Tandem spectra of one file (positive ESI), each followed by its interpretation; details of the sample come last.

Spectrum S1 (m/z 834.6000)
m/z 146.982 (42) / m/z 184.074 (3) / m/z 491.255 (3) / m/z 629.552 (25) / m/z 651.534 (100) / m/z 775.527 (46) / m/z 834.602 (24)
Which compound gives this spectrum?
Mass differences fit C3H9N to 775.527. Tentative composition C46H86NNaO8P+. Class: Glycerophospholipids. Estimated probability 0.59. RT 21.5 min.

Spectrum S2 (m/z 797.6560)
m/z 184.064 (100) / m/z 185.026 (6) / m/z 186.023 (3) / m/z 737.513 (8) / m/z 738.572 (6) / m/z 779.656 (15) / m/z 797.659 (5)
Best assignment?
Likely the lipid SM 41:3;O2 (C46H89N2O6P, [M+H]+). This scan alone may not settle the call. Estimated probability 0.71. RT 21.5 min.

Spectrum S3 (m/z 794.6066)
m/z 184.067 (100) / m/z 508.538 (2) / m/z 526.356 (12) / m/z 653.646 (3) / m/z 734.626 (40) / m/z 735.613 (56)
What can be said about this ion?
Tentative composition C46H85NO7P+. Some main peaks are unassigned, so the spectrum may be mixed. RT 21.6 min.

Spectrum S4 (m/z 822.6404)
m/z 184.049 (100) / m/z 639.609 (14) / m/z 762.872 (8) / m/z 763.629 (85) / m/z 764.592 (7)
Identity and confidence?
Tentative composition C48H89NO7P+. This scan alone may not settle the call. RT 21.7 min.

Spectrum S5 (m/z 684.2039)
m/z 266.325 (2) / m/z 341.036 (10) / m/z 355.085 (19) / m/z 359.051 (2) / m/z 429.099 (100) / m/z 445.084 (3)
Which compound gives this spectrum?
Reads as siloxane background ion. This scan alone may not settle the call. Estimated probability 0.93. RT 21.8 min.

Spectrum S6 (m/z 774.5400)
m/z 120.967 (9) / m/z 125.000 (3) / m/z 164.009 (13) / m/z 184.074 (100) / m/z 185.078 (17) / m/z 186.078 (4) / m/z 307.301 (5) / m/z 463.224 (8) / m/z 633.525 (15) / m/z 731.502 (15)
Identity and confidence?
Tentative composition C43H78NNaO7P+. Class: Glycerophospholipids. This scan alone may not settle the call. Estimated probability 0.71. RT 21.9 min.

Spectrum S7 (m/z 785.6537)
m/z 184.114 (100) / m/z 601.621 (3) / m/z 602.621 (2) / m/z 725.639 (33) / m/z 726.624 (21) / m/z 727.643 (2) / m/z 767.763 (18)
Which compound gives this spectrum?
Tentative composition C45H90N2O6P+. Some main peaks are unassigned, so the spectrum may be mixed. RT 21.9 min.

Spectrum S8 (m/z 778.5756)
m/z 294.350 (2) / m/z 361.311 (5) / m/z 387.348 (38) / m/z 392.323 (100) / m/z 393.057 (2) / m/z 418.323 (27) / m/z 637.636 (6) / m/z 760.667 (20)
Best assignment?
Tentative composition C45H81NO7P+. This scan alone may not settle the call. RT 21.9 min.

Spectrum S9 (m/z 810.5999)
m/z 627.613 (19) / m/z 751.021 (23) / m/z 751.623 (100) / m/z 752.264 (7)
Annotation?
Tentative composition C44H86NNaO8P+. This scan alone may not settle the call. RT 22.0 min.

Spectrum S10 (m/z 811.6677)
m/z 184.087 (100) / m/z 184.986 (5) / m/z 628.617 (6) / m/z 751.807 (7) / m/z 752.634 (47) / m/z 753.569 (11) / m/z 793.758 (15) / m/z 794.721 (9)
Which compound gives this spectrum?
Tentative composition C47H92N2O6P+. This scan alone may not settle the call. RT 22.1 min.

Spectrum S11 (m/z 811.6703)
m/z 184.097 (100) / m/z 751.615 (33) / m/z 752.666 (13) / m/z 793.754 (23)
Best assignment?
Tentatively the lipid SM 42:3;O2 (C47H91N2O6P, [M+H]+). Estimated probability 0.60. RT 22.5 min.

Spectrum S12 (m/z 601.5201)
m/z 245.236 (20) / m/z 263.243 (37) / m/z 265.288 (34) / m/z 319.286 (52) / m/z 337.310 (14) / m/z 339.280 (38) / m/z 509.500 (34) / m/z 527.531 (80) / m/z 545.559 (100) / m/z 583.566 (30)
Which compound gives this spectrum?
Fragments: 337.310 C22H41O2+, 319.286 C18H39O4+. Tentative composition C39H69O4+. RT 22.5 min.

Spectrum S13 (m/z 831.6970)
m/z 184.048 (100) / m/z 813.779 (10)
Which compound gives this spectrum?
Likely formula C47H95N2O7P ([M+H]+, ion C47H96N2O7P+). This scan alone may not settle the call. Estimated probability 0.77. RT 22.5 min.

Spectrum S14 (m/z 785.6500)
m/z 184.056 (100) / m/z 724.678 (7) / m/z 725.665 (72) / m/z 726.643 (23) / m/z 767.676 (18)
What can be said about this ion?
Tentative composition C45H90N2O6P+. Some main peaks are unassigned, so the spectrum may be mixed. RT 22.5 min.

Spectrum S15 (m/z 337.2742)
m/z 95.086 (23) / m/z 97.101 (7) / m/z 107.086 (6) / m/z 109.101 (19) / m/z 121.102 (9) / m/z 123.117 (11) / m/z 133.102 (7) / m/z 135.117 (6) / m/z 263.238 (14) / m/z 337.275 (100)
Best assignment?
Assigned ions: 109.101 C8H13+, 95.086 C7H11+. Tentatively the lipid MG 18:2 (C21H38O4, [M+H-H2O]+). Estimated probability 0.65. RT 22.5 min.

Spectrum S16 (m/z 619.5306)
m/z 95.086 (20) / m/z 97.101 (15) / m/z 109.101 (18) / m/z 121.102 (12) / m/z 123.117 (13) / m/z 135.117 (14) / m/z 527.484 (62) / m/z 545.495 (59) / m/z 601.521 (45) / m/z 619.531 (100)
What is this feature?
Mass differences fit H2O to 601.521. Likely formula C39H70O5 ([M+H]+, ion C39H71O5+). Estimated probability 0.85. RT 22.6 min.

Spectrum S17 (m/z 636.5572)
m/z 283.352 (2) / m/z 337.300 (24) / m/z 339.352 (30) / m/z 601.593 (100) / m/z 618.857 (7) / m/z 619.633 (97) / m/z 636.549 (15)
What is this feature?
Tentative composition C39H74NO5+. This scan alone may not settle the call. Some main peaks are unassigned, so the spectrum may be mixed. RT 22.6 min.

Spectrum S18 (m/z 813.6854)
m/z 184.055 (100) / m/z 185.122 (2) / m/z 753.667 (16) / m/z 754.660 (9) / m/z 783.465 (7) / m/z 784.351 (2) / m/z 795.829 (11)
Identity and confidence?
Mass differences fit C2H4O2 to 753.667. Tentative composition C47H94N2O6P+. This scan alone may not settle the call. Some main peaks are unassigned, so the spectrum may be mixed. RT 22.6 min.

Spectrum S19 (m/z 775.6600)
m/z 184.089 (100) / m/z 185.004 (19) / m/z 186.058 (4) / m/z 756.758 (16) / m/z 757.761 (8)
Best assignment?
Tentatively the lipid SM 39:1;O2 (C44H89N2O6P, [M+H]+). What was isolated is the M+2 isotope of that ion. Estimated probability 0.53. RT 22.7 min.

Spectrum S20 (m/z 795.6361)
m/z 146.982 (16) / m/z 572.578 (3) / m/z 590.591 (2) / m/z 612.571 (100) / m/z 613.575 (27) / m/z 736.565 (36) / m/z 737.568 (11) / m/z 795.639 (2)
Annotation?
Mass differences fit C3H9N to 736.565. Likely formula C44H89N2O6P ([M+Na]+, ion C44H89N2NaO6P+). Class: Sphingolipids. Estimated probability 0.78. RT 22.7 min.

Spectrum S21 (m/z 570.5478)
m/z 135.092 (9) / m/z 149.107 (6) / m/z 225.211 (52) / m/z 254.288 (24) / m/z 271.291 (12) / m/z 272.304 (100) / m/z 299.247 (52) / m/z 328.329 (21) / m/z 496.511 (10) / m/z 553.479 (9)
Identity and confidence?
Tentative composition C35H72NO4+. This scan alone may not settle the call. RT 22.7 min.

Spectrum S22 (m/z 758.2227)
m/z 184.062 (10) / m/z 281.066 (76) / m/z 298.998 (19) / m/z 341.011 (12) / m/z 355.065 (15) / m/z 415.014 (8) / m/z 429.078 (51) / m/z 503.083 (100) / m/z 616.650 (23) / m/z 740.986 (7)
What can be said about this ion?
Reads as siloxane background ion. This scan alone may not settle the call. Estimated probability 0.93. RT 22.8 min.

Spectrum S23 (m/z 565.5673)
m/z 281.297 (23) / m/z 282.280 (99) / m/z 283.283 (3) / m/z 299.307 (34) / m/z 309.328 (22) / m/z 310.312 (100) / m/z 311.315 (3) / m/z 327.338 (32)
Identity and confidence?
Likely N-[2-(hexadecanoylamino)ethyl]octadecanamide, CCCCCCCCCCCCCCCCCC(=O)NCCNC(=O)CCCCCCCCCCCCCCC or a close isomer (C36H72N2O2, [M+H]+). Class: Fatty Acyls. Estimated probability 0.73. RT 22.8 min.
Ranked candidates for C36H72N2O2 [M+H]+: N-[2-(hexadecanoylamino)ethyl]octadecanamide, CCCCCCCCCCCCCCCCCC(=O)NCCNC(=O)CCCCCCCCCCCCCCC, p=73% | something else, p=27%

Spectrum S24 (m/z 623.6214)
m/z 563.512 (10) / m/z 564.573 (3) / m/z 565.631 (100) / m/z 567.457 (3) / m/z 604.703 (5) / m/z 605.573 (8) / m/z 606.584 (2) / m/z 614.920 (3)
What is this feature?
Reads as inorganic or metal-containing ion. This scan alone may not settle the call. Estimated probability 0.78. RT 22.9 min.

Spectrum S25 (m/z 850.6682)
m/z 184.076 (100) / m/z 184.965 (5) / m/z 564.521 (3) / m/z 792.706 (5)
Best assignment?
Likely formula C50H92NO7P ([M+H]+, ion C50H93NO7P+). Class: Glycerophospholipids. Estimated probability 0.88. RT 22.9 min.

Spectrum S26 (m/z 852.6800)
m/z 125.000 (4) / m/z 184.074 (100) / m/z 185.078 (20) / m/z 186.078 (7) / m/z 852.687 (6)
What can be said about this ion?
Tentatively the lipid PC O-42:5 (C50H92NO7P, [M+H]+). What was isolated is the M+2 isotope of that ion. Estimated probability 0.56. RT 22.9 min.

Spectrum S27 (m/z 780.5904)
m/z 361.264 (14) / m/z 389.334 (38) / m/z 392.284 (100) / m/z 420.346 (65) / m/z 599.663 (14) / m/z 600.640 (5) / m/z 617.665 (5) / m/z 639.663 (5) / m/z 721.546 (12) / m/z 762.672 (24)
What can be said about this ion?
Tentative composition C45H83NO7P+. RT 22.9 min.

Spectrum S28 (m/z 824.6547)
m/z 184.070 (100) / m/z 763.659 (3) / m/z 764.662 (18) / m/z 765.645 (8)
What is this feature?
Tentative composition C48H91NO7P+. This scan alone may not settle the call. RT 22.9 min.

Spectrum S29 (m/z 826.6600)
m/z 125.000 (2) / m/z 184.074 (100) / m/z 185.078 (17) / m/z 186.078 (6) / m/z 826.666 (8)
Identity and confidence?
Likely the lipid PC O-40:4 (C48H90NO7P, [M+H]+). What was isolated is the M+2 isotope of that ion. Estimated probability 0.77. RT 23.0 min.

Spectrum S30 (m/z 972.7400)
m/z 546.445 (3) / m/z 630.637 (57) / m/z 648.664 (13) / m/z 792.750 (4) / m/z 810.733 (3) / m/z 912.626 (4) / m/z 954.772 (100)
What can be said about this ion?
Tentative composition C54H102NO13+. This scan alone may not settle the call. Some main peaks are unassigned, so the spectrum may be mixed. RT 23.0 min.

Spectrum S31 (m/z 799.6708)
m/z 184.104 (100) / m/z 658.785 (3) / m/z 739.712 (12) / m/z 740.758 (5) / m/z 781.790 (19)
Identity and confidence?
Tentative composition C46H92N2O6P+. This scan alone may not settle the call. Some main peaks are unassigned, so the spectrum may be mixed. RT 23.0 min.

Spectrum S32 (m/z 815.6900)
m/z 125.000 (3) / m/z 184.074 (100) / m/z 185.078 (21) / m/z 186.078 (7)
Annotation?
Likely the lipid SM 42:2;O2 (C47H93N2O6P, [M+H]+). What was isolated is the M+2 isotope of that ion. Estimated probability 0.71. RT 23.1 min.

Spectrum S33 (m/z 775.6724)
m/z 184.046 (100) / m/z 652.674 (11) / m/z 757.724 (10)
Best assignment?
Tentative composition C44H92N2O6P+. This scan alone may not settle the call. Some main peaks are unassigned, so the spectrum may be mixed. RT 23.1 min.

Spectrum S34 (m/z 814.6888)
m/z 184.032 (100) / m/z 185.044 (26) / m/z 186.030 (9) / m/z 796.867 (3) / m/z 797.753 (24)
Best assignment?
Tentative composition C47H94N2O6P+. What was isolated is the M+1 isotope of that ion. Estimated probability 0.52. RT 23.3 min.

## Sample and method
Instrument: LTQ Velos ETD
Run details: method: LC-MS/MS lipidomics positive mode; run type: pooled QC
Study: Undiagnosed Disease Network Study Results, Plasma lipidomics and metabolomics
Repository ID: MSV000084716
